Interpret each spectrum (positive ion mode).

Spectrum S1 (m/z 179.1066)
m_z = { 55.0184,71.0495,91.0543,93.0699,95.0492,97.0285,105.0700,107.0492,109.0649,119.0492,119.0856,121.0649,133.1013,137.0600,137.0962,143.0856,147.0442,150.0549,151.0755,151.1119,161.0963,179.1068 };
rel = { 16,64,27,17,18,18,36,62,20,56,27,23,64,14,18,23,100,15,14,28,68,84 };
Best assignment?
Ion formula C11H15O2+; adduct and structure open. RT 1.5 min.
Peak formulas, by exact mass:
55.0184 = C3H3O+
71.0495 = C4H7O+
91.0543 = C7H7+ (loss of C4H8O2)
93.0699 = C7H9+ (loss of C4H6O2)
95.0492 = C6H7O+ (loss of C5H8O)
97.0285 = C5H5O2+ (loss of C6H10)
105.0700 = C8H9+ (loss of C3H6O2)
107.0492 = C7H7O+ (loss of C4H8O)
109.0649 = C7H9O+ (loss of C4H6O)
119.0492 = C8H7O+ (loss of C3H8O)
119.0856 = C9H11+ (loss of C2H4O2)
121.0649 = C8H9O+ (loss of C3H6O)
133.1013 = C10H13+ (loss of CH2O2)
137.0600 = C8H9O2+ (loss of C3H6)
137.0962 = C9H13O+ (loss of C2H2O)
143.0856 = C11H11+ (loss of 2 H2O)
151.0755 = C9H11O2+ (loss of C2H4)
151.1119 = C10H15O+ (loss of CO)
161.0963 = C11H13O+ (loss of H2O)
179.1068 = C11H15O2+ precursor

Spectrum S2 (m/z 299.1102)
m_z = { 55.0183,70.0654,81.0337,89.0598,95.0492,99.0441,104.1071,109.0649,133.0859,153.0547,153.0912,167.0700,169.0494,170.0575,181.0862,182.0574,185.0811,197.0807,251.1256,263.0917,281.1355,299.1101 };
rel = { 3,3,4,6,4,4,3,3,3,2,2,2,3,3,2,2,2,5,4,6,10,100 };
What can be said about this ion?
By mass alone: 104.1071 C5H14NO+, 89.0598 C4H9O2+, 70.0654 C4H8N+, 55.0183 C3H3O+. Commonly read as 104.1071 (choline), 89.0598 (polyethylene glycol unit), 70.0654 (proline immonium), though other structures fit. RT 1.5 min.

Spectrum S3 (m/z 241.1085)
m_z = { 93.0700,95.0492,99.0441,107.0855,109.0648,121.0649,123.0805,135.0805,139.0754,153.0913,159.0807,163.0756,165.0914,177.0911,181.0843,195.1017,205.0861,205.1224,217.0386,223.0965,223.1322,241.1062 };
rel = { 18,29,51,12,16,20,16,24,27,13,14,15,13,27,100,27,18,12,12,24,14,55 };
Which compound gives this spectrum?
By mass alone: 107.0855 C8H11+, 93.0700 C7H9+. RT 1.5 min.

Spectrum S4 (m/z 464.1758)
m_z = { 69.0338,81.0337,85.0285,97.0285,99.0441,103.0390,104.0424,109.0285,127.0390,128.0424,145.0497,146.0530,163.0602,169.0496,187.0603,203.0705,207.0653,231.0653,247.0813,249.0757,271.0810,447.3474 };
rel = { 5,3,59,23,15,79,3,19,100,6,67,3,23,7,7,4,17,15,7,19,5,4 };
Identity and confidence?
Tentatively COc1cc(OC2OC(COC(=O)CC(C)(O)CC(=O)O)C(O)C(O)C2O)ccc1O or a related isomer (C19H26O12, [M+NH4]+). RT 1.6 min.
Candidates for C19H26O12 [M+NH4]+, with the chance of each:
COc1cc(OC2OC(COC(=O)CC(C)(O)CC(=O)O)C(O)C(O)C2O)ccc1O 28%
other 72%
Peak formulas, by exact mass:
69.0338 = C4H5O+
85.0285 = C4H5O2+
97.0285 = C5H5O2+
99.0441 = C5H7O2+
103.0390 = C4H7O3+
109.0285 = C6H5O2+
127.0390 = C6H7O3+
145.0497 = C6H9O4+
163.0602 = C6H11O5+
169.0496 = C8H9O4+
187.0603 = C8H11O5+
207.0653 = C11H11O4+
231.0653 = C13H11O4+
247.0813 = C10H15O7+
249.0757 = C13H13O5+
271.0810 = C12H15O7+

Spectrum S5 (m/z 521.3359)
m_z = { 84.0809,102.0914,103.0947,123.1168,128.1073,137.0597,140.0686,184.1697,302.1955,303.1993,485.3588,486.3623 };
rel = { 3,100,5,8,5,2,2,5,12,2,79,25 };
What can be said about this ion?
Neutral losses: HCl to 485.3588. By mass alone: 123.1168 C9H15+. RT 1.5 min.

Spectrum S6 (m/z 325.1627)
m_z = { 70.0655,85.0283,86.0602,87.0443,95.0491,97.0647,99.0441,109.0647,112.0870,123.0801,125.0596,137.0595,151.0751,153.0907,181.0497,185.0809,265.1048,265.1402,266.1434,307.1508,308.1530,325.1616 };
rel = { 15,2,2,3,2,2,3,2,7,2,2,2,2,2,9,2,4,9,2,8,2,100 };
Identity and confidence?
Neutral losses: H2O to 307.1508, C2H4O2 to 265.1402. By mass alone: 87.0443 C4H7O2+, 86.0602 C4H8NO+, 85.0283 C4H5O2+, 70.0655 C4H8N+. Commonly read as 70.0655 (proline immonium), though other structures fit. RT 1.6 min.

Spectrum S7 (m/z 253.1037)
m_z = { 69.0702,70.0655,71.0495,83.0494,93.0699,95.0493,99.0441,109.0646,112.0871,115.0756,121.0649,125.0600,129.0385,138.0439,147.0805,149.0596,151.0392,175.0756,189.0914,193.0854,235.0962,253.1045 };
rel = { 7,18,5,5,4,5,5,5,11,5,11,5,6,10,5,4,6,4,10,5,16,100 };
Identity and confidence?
By mass alone: 93.0699 C7H9+, 69.0702 C5H9+. RT 1.4 min.

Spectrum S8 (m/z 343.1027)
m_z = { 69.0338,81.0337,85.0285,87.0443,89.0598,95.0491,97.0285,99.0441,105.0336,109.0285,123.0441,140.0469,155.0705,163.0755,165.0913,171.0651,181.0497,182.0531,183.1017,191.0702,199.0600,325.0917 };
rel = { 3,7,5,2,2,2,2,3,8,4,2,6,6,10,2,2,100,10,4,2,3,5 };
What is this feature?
Tentatively COc1cc(C(=O)OCC2OC(O)C(O)C(O)C2O)cc(OC)c1O or a related isomer (C15H20O10, [M+H-H2O]+). Likely class: Tannins. RT 1.4 min.
Candidates, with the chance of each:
COc1cc(C(=O)OCC2OC(O)C(O)C(O)C2O)cc(OC)c1O as [M+H-H2O]+ 55%
Benzoic acid + 1O, 2MeO, O-Hex, COc1cc(C(=O)OC2OC(CO)C(O)C(O)C2O)cc(OC)c1O as [M+H-H2O]+ 9%
COc1cc2cc(OC)c1OC1OC(COC2=O)C(O)C(O)C1O as [M+H]+ 3%
other 33%
Peak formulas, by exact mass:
81.0337 = C5H5O+
85.0285 = C4H5O2+
105.0336 = C7H5O+
155.0705 = C8H11O3+
163.0755 = C10H11O2+
181.0497 = C9H9O4+
183.1017 = C10H15O3+
325.0917 = C15H17O8+ (loss of H2O)

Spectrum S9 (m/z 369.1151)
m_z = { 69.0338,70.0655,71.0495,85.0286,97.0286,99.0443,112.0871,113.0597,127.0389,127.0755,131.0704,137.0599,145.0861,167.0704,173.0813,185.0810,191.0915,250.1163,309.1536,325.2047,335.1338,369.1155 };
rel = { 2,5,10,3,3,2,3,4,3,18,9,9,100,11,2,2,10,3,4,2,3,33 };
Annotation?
Ion C15H22NaO9+, likely [M+Na]+ of C15H22O9; structure open. A better scan would help confirm this. RT 1.6 min.
Peak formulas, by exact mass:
71.0495 = C4H7O+
127.0755 = C7H11O2+
131.0704 = C6H11O3+
137.0599 = C8H9O2+
145.0861 = C7H13O3+
167.0704 = C9H11O3+
191.0915 = C8H15O5+
369.1155 = C15H22NaO9+ precursor

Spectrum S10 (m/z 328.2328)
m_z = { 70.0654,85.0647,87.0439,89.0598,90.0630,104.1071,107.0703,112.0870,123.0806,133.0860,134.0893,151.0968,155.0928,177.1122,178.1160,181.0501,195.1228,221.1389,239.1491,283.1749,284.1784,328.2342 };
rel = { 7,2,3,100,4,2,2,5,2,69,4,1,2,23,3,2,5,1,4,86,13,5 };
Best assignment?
Tentatively CCOCCOCCOCCOCCOCCOCCO (C14H30O7, [M+NH4]+). Likely class: Organooxygen compounds. RT 1.5 min.
Candidates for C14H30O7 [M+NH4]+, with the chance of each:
CCOCCOCCOCCOCCOCCOCCO 62%
other 38%
Peak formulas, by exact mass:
89.0598 = C4H9O2+
133.0860 = C6H13O3+
177.1122 = C8H17O4+
195.1228 = C8H19O5+
283.1749 = C12H27O7+ (loss of C2H7N)
328.2342 = C14H34NO7+ precursor

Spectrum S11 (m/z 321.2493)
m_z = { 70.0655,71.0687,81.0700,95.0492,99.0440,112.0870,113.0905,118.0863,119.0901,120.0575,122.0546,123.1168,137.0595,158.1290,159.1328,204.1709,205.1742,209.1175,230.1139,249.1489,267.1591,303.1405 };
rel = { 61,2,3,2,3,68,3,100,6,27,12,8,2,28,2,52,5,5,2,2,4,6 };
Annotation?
By mass alone: 123.1168 C9H15+, 118.0863 C5H12NO2+, 70.0655 C4H8N+. Commonly read as 70.0655 (proline immonium), though other structures fit. Formula candidates: C14H33N4O4+ 0.10. RT 1.5 min.

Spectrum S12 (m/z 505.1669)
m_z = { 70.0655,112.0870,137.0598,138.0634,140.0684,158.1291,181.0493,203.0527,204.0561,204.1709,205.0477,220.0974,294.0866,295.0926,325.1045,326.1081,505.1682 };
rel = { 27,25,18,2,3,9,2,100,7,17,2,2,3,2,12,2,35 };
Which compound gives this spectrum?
Neutral losses: C6H12O6 to 325.1045. By mass alone: 70.0655 C4H8N+. Commonly read as 70.0655 (proline immonium), though other structures fit. RT 1.5 min.

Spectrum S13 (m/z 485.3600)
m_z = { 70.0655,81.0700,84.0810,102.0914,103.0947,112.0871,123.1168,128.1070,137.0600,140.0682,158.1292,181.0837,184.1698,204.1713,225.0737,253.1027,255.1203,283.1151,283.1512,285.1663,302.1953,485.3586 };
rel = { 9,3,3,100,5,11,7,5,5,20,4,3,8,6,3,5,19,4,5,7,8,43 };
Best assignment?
Tentatively CC1(C)CC(OC(=O)CCC(=O)OC2CC(C)(C)N(CCO)C(C)(C)C2)CC(C)(C)N1CCO (C26H48N2O6, [M+H]+). RT 1.5 min.
Candidates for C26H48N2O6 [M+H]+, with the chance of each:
CC1(C)CC(OC(=O)CCC(=O)OC2CC(C)(C)N(CCO)C(C)(C)C2)CC(C)(C)N1CCO 67%
CCON1C(C)(C)CC(OC(=O)CCC(=O)OC2CC(C)(C)N(OCC)C(C)(C)C2)CC1(C)C 4%
other 29%
Peak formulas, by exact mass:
70.0655 = C4H8N+
102.0914 = C5H12NO+
123.1168 = C9H15+
128.1070 = C7H14NO+
137.0600 = C8H9O2+
184.1698 = C11H22NO+
302.1953 = C15H28NO5+
485.3586 = C26H49N2O6+ precursor

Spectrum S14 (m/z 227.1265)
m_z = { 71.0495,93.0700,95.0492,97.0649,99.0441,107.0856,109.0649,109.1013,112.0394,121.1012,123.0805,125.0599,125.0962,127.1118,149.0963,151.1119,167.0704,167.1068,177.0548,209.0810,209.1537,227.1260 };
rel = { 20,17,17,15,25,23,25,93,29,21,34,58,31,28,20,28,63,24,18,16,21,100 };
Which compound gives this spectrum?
Ion formula C12H19O4+; adduct and structure open. A better scan would help confirm this. RT 1.5 min.
Peak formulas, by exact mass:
71.0495 = C4H7O+
93.0700 = C7H9+
95.0492 = C6H7O+
97.0649 = C6H9O+
99.0441 = C5H7O2+
107.0856 = C8H11+
109.0649 = C7H9O+
109.1013 = C8H13+
125.0599 = C7H9O2+
127.1118 = C8H15O+
149.0963 = C10H13O+ (loss of C2H6O3)
151.1119 = C10H15O+ (loss of C2H4O3)
167.0704 = C9H11O3+ (loss of C3H8O)
167.1068 = C10H15O2+ (loss of C2H4O2)
227.1260 = C12H19O4+ precursor

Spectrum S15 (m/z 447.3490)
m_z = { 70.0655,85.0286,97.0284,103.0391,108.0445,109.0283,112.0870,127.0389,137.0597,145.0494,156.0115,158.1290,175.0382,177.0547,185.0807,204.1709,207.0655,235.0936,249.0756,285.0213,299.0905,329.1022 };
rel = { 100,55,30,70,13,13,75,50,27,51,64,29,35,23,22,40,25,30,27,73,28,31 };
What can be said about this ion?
By mass alone: 103.0391 C4H7O3+, 85.0286 C4H5O2+, 70.0655 C4H8N+. Commonly read as 70.0655 (proline immonium), though other structures fit. RT 1.5 min.

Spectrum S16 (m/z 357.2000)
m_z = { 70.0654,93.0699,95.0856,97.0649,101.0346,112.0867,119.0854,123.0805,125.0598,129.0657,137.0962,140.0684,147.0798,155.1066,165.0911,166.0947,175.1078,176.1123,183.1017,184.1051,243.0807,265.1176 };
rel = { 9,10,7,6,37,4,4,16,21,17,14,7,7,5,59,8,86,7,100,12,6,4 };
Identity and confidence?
By mass alone: 95.0856 C7H11+, 93.0699 C7H9+, 70.0654 C4H8N+. RT 1.4 min.

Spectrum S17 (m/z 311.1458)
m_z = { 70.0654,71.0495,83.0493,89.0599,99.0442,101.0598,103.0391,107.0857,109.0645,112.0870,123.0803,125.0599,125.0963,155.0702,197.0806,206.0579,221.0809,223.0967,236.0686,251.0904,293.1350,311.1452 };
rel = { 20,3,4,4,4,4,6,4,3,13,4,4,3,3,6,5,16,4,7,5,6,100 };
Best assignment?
Neutral losses: H2O to 293.1350. By mass alone: 107.0857 C8H11+, 103.0391 C4H7O3+, 89.0599 C4H9O2+, 70.0654 C4H8N+. Commonly read as 89.0599 (polyethylene glycol unit), 70.0654 (proline immonium), though other structures fit. RT 1.5 min.

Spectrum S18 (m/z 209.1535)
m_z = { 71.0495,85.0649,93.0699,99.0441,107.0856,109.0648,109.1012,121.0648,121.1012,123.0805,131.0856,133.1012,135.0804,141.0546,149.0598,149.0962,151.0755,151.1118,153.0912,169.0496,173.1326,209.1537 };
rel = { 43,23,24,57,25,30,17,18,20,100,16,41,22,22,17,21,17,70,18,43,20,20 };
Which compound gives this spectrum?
Ion C13H21O2+, likely [M+H]+ of C13H20O2; structure open. A better scan would help confirm this. RT 1.5 min.
Peak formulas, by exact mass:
71.0495 = C4H7O+
85.0649 = C5H9O+
93.0699 = C7H9+
99.0441 = C5H7O2+
107.0856 = C8H11+
109.0648 = C7H9O+
109.1012 = C8H13+
121.0648 = C8H9O+ (loss of C5H12O)
131.0856 = C10H11+ (loss of C3H10O2)
133.1012 = C10H13+ (loss of C3H8O2)
149.0962 = C10H13O+ (loss of C3H8O)
151.0755 = C9H11O2+ (loss of C4H10)
151.1118 = C10H15O+ (loss of C3H6O)
153.0912 = C9H13O2+ (loss of C4H8)
173.1326 = C13H17+ (loss of 2 H2O)
209.1537 = C13H21O2+ precursor

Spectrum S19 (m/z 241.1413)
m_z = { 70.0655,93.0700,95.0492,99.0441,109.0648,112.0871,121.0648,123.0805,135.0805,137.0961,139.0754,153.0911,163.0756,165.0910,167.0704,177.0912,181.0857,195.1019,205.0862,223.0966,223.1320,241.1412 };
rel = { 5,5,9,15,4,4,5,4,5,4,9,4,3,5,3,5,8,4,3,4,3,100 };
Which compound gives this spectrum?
Neutral losses: H2O to 223.1320. By mass alone: 70.0655 C4H8N+. Commonly read as 70.0655 (proline immonium), though other structures fit. RT 1.6 min.

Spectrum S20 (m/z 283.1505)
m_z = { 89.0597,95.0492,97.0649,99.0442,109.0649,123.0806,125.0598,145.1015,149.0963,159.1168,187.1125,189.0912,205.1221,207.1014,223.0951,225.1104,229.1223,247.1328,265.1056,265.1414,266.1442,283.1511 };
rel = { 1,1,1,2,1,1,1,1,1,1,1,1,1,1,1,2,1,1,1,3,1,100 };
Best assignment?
Neutral losses: H2O to 265.1414. By mass alone: 159.1168 C12H15+, 145.1015 C11H13+, 89.0597 C4H9O2+. Commonly read as 89.0597 (polyethylene glycol unit), though other structures fit. RT 1.5 min.

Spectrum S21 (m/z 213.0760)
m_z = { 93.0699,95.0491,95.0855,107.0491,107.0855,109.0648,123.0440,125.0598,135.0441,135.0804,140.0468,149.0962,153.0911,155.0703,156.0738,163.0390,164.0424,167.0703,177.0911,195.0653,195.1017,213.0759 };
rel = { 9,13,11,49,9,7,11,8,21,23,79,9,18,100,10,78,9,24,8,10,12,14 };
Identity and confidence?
Tentatively Danielone, COc1cc(C(=O)CO)cc(OC)c1O (C10H12O5, [M+H]+). RT 1.6 min.
Candidates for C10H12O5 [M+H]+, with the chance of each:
Danielone, COc1cc(C(=O)CO)cc(OC)c1O 65%
other 35%
Peak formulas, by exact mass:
93.0699 = C7H9+
95.0491 = C6H7O+
95.0855 = C7H11+
107.0491 = C7H7O+
107.0855 = C8H11+
109.0648 = C7H9O+
123.0440 = C7H7O2+ (loss of C3H6O3)
125.0598 = C7H9O2+ (loss of C3H4O3)
135.0441 = C8H7O2+ (loss of C2H6O3)
140.0468 = C7H8O3+•
155.0703 = C8H11O3+ (loss of C2H2O2)
163.0390 = C9H7O3+ (loss of CH6O2)
167.0703 = C9H11O3+ (loss of CH2O2)
195.0653 = C10H11O4+ (loss of H2O)
213.0759 = C10H13O5+ precursor

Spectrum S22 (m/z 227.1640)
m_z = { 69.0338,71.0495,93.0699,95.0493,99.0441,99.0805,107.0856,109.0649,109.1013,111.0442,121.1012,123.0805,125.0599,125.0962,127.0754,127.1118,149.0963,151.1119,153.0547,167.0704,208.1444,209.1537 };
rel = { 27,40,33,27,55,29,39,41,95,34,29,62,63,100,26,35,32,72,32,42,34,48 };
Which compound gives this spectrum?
Neutral losses: H2O to 209.1537. By mass alone: 109.1013 C8H13+, 107.0856 C8H11+, 93.0699 C7H9+. RT 1.5 min.

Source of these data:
Species: Homo sapiens
Mass spectrometer: Q Exactive
Study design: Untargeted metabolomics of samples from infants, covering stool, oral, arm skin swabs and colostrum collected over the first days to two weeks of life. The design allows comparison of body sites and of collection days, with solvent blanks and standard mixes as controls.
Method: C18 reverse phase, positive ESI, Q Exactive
Time: day 2
Material: oral cavity swab
Extract: ethanol-water (9:1)
Tags: SEED, untargeted metabolomics, fecal
Repository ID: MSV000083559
